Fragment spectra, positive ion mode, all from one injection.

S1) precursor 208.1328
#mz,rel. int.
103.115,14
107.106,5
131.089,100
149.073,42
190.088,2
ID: Best ion formula, uncertain: C12H18NO2+. This scan alone may not settle the call. Some main peaks are unassigned, so the spectrum may be mixed. RT = 8.5 min

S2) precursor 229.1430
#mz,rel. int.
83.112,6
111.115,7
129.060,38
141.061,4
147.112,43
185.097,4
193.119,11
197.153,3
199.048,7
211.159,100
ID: Best ion formula, uncertain: C12H21O4+. This scan alone may not settle the call. Some main peaks are unassigned, so the spectrum may be mixed. RT = 8.5 min

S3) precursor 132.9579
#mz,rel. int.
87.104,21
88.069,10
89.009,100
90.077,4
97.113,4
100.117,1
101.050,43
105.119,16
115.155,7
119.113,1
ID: Reads as inorganic or metal-containing ion. This scan alone may not settle the call. RT = 8.6 min

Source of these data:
Organism: Homo sapiens
Mass spectrometer: LTQ Orbitrap Velos (Thermo Scientific)
Preparation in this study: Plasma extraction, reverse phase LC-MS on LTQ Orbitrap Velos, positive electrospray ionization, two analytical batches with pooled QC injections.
Sample: material: maternal plasma
Data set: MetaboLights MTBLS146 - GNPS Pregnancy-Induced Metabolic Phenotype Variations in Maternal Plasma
